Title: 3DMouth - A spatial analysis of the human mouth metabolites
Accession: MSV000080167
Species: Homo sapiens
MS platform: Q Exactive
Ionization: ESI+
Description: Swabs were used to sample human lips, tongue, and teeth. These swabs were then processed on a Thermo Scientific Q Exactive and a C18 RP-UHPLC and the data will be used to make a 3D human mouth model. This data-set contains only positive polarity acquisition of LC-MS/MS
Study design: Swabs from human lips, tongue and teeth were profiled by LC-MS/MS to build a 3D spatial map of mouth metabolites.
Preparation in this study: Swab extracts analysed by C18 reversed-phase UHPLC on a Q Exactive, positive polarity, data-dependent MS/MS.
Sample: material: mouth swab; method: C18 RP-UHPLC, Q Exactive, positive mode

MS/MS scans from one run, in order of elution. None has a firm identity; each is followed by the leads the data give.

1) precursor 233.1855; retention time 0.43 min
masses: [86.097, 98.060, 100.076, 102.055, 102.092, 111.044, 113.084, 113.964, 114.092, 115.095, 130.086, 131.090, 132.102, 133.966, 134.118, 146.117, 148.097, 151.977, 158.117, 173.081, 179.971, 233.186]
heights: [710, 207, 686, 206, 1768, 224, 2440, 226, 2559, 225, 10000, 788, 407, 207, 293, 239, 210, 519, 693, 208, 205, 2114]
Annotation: Tentative composition C11H25N2O3+. Confidence 0.52.
Assigned peaks: 233.186 precursor | 158.117 C8H16NO2+ (C3H9NO lost) | 132.102 C6H14NO2+ | 130.086 C6H12NO2+ | 114.092 C6H12NO+ | 102.092 C5H12NO+ | 100.076 C5H10NO+ | 86.097 C5H12N+

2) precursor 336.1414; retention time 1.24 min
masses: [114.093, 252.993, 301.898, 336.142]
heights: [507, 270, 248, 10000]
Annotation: Tentative composition C16H19N5NaO2+. This scan alone may not settle the call.

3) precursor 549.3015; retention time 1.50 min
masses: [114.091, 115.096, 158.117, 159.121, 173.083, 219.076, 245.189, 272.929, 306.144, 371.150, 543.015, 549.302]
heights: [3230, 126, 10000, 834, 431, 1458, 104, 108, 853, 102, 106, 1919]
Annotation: Formula candidates: C29H45N2O6S+, score 0.18. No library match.

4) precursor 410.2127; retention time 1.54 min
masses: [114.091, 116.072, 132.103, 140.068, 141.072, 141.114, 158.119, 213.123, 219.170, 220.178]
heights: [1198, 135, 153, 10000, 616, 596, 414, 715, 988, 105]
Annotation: Formula candidates: C20H32N3O4S+, score 0.12. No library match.

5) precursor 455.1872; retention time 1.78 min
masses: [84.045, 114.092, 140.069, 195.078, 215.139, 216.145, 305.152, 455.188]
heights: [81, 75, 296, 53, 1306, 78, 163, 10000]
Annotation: [M+Na]+ of C20H32O10; best candidate, uncertain: 1,4,7,14,17,20-hexaoxacyclohexacosane-8,13,21,26-tetrone, O=C1CCCCC(=O)OCCOCCOC(=O)CCCCC(=O)OCCOCCO1. Class: Carboxylic acids and derivatives. This ion alone may not settle the call. Confidence 0.67.
Assigned peaks: 455.188 precursor | 215.139 C13H20NaO+

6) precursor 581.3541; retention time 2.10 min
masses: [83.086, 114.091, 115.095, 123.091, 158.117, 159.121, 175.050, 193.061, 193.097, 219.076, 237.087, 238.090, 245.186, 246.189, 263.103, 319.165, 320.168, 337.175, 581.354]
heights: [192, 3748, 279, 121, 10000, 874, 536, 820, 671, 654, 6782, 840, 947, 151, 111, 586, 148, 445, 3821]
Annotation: Formula candidates: C27H53N2O9S+, score 0.10. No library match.

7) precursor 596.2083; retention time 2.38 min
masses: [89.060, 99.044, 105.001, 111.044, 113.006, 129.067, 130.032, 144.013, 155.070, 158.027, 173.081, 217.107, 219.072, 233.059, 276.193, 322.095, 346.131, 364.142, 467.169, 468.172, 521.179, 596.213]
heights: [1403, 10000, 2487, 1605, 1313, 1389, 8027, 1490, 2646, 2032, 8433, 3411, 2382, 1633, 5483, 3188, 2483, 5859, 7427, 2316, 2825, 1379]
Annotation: Ion C23H38N3O13S+, likely [M+H]+ of C23H37N3O13S; structure open. Class: Carboxylic acids and derivatives. Confidence 0.83.
Assigned peaks: 596.213 precursor | 521.179 C21H33N2O11S+ (C2H5NO2 lost) | 467.169 C18H31N2O10S+ | 276.193 C12H26N3O4+ | 173.081 C8H13O4+ | 158.027 C6H8NO2S+ | 130.032 C5H8NOS+ | 129.067 C5H9N2O2+ | 113.006 C5H5OS+ | 111.044 C6H7O2+ | 105.001 C3H5O2S+ | 99.044 C5H7O2+ | 89.060 C4H9O2+
Chance of each structure for C23H37N3O13S [M+H]+: NC(CCC(=O)NC(CSCCC(=O)OCCOCCOC(=O)CCCCC(=O)O)C(=O)NCC(=O)O)C(=O)O (in silico) 10% | something else 90%

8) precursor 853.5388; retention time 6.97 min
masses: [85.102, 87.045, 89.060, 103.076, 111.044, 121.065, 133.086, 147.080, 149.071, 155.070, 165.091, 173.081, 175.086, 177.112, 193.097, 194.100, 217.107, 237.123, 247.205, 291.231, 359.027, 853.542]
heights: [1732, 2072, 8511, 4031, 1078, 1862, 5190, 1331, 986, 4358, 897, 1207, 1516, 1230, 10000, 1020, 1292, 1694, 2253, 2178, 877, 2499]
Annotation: Low-mass fragments fit 89.060 C4H9O2+, 87.045 C4H7O2+, 85.102 C6H13+. Possible markers: 89.060 (polyethylene glycol unit). No confident formula. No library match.

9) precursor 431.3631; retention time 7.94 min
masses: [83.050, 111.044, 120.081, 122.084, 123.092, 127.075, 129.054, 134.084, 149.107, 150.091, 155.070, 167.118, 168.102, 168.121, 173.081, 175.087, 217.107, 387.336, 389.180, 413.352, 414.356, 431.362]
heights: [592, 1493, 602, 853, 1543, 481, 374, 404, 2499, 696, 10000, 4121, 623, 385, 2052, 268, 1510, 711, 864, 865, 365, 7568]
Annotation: Ion C27H47N2O2+, likely [M+H]+ of C27H46N2O2; structure open.

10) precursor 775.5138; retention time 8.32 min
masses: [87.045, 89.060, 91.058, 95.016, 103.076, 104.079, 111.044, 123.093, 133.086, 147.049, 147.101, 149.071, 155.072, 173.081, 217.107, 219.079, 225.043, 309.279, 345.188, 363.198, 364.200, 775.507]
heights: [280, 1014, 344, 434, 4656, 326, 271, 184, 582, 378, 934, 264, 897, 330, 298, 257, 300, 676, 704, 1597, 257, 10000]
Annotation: Low-mass fragments fit 89.060 C4H9O2+, 87.045 C4H7O2+. Possible markers: 89.060 (polyethylene glycol unit). No confident formula. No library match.

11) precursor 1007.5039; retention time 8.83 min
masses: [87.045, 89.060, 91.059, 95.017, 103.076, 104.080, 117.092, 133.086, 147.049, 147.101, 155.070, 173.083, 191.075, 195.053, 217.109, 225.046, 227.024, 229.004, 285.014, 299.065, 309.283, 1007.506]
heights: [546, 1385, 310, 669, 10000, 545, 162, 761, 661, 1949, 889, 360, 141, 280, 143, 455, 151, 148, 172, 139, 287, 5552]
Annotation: Low-mass fragments fit 89.060 C4H9O2+, 87.045 C4H7O2+. No confident formula. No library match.

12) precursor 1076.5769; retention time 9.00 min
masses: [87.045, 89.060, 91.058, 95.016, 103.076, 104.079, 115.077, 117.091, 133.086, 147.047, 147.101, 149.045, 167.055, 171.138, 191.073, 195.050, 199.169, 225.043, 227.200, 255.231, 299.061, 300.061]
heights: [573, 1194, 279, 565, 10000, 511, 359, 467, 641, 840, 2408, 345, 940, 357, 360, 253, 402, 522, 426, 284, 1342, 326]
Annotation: Low-mass fragments fit 89.060 C4H9O2+, 87.045 C4H7O2+. No confident formula. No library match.

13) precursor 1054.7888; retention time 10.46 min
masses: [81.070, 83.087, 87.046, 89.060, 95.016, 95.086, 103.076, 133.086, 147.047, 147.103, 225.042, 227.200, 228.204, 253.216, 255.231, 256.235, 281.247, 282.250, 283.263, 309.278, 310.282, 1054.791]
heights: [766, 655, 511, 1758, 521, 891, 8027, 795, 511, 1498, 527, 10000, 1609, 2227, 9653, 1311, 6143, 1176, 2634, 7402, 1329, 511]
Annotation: Low-mass fragments fit 89.060 C4H9O2+, 87.046 C4H7O2+, 83.087 C6H11+. Possible markers: 89.060 (polyethylene glycol unit). No confident formula. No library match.

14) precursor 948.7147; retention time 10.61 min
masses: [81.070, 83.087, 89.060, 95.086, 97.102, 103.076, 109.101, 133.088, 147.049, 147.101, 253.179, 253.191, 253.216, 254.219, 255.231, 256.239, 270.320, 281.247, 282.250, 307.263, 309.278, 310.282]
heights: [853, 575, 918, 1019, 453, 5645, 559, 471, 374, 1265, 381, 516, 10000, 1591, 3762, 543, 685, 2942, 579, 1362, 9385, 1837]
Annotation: Low-mass fragments fit 89.060 C4H9O2+, 83.087 C6H11+. No confident formula. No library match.

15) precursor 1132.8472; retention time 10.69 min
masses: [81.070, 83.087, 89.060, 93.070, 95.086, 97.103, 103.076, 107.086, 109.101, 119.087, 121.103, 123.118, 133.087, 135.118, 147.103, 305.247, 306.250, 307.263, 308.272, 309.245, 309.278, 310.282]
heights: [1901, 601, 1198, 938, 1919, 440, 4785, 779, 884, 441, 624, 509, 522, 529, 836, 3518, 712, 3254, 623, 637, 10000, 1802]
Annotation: Low-mass fragments fit 135.118 C10H15+, 123.118 C9H15+, 121.103 C9H13+, 89.060 C4H9O2+, 83.087 C6H11+. No confident formula. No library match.

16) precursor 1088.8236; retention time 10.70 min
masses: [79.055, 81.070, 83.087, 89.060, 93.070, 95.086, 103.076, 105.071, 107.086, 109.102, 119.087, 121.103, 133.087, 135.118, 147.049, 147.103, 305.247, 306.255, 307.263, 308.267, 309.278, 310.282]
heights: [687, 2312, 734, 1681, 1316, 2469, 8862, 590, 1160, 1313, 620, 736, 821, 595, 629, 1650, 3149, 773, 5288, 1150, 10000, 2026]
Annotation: Tentative composition C58H115NNaO15+. This ion alone may not settle the call. Confidence 0.70.
Assigned peaks: 147.103 C7H15O3+ | 135.118 C10H15+ | 121.103 C9H13+ | 119.087 C9H11+ | 109.102 C8H13+ | 107.086 C8H11+ | 105.071 C8H9+ | 103.076 C5H11O2+ | 95.086 C7H11+ | 93.070 C7H9+ | 83.087 C6H11+ | 81.070 C6H9+ | 79.055 C6H7+
